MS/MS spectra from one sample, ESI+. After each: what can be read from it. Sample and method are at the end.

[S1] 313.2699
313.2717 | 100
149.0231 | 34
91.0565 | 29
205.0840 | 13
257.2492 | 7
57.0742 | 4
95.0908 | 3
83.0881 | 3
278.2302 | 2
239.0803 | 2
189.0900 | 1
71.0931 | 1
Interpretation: Tentative composition C19H37O3+. This scan alone may not settle the call. RT 479 s.

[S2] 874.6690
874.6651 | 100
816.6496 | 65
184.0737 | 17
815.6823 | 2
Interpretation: Tentative composition C52H93NO7P+. RT 478 s.

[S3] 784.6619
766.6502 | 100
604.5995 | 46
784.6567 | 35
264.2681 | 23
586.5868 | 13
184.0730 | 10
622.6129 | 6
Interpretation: Composition C46H90NO8+; not identified further. RT 479 s.

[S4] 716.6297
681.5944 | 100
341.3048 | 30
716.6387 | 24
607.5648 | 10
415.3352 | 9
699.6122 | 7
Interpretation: Composition C42H86NO7+; not identified further. RT 502 s.

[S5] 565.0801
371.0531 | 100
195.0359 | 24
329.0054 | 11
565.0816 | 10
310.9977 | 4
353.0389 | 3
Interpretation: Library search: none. Formula candidates: C27H22N2O8PS+ (score 0.12, explains 100%). RT 494 s.

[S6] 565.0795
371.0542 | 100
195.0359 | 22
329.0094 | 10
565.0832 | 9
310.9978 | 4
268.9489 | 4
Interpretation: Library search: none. Formula candidates: C27H22N2O8PS+ (score 0.13, explains 100%). RT 519 s.

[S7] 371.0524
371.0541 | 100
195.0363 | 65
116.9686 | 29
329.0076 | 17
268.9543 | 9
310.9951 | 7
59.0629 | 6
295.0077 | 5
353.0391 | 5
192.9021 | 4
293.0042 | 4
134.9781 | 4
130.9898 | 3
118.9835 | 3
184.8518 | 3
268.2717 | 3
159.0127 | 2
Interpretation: Reads as metal adduct ion. RT 499 s.

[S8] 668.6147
100.1132 | 100
339.2886 | 29 (C21H39O3+)
577.5163 | 16
369.3472 | 12
296.1944 | 11
608.4531 | 10
608.4853 | 10
577.5320 | 10
295.1929 | 8
55.0553 | 7 (C4H7+)
74.1003 | 7
608.4677 | 7
441.9879 | 6
369.3658 | 5
650.6081 | 5 (C41H80NO4+ (loss of H2O))
311.2450 | 5
83.0860 | 4 (C6H11+)
74.0586 | 4
Interpretation: Tentative composition C41H82NO5+. RT 482 s.

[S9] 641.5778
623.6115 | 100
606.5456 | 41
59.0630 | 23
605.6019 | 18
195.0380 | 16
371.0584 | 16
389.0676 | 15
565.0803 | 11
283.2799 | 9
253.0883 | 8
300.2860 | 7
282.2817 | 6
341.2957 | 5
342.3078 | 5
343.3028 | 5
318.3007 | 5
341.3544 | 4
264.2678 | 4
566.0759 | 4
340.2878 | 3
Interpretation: Tentative composition C38H77N2O5+. RT 498 s.

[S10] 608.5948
590.5853 | 100 (C39H76NO2+ (loss of H2O))
236.2369 | 25 (C16H30N+)
250.2521 | 18 (C17H32N+)
608.5935 | 17 (precursor)
572.5693 | 10
254.2452 | 4
560.5784 | 3
Interpretation: Tentatively the lipid Cer 39:1;O2 (C39H77NO3, [M+H]+). RT 499 s.

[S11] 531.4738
419.3543 | 100 (C27H47O3+)
475.4254 | 79
195.0373 | 34
237.0824 | 33
167.0699 | 33 (C9H11O3+)
149.0592 | 30 (C9H9O2+)
107.0497 | 24 (C7H7O+)
279.0884 | 16
149.0657 | 5
Interpretation: Likely Irganox 1076, CCCCCCCCCCCCCCCCCCOC(=O)CCc1cc(C(C)(C)C)c(O)c(C(C)(C)C)c1 or a close isomer (C35H62O3, [M+H]+). This scan alone may not settle the call. RT 497 s.
Candidates for C35H62O3 [M+H]+, with the chance of each: Irganox 1076, CCCCCCCCCCCCCCCCCCOC(=O)CCc1cc(C(C)(C)C)c(O)c(C(C)(C)C)c1, p=71%; other, p=29%

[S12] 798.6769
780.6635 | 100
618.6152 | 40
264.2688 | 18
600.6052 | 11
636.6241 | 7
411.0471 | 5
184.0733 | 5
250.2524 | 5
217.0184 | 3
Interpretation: Composition C47H92NO8+; not identified further. RT 496 s.

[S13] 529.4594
529.4578 | 100 (precursor)
259.1694 | 32 (C17H23O2+)
165.0556 | 22 (C9H9O3+)
221.1172 | 22 (C13H17O3+)
147.0438 | 16 (C9H7O2+)
473.3951 | 15
203.1070 | 9 (C13H15O2+)
335.2216 | 6
277.1802 | 5 (C17H25O3+)
335.1231 | 2
57.0726 | 1
188.0784 | 1
195.0380 | 1
Interpretation: Tentatively CCCCCCCCCCCCCCCCCCOC(=O)C=Cc1cc(C(C)(C)C)c(O)c(C(C)(C)C)c1 or a related isomer (C35H60O3, [M+H]+). RT 507 s.
Candidates for C35H60O3 [M+H]+, with the chance of each: CCCCCCCCCCCCCCCCCCOC(=O)C=Cc1cc(C(C)(C)C)c(O)c(C(C)(C)C)c1, p=67%; other, p=33%

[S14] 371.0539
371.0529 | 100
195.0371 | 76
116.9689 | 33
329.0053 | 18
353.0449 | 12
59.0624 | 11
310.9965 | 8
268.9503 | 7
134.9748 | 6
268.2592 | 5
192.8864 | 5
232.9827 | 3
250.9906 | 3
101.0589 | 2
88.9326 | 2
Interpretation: Reads as metal adduct ion. RT 476 s.

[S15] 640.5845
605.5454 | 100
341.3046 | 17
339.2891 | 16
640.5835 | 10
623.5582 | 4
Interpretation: Composition C39H78NO5+; not identified further. RT 516 s.

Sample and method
Species: Homo sapiens
Study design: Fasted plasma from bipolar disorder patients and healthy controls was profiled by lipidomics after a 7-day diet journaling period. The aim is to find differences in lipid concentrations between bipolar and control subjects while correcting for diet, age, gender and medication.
Method: positive mode QTOF
Material: fasted plasma
Clinical group: bipolar disorder (type I)
Title: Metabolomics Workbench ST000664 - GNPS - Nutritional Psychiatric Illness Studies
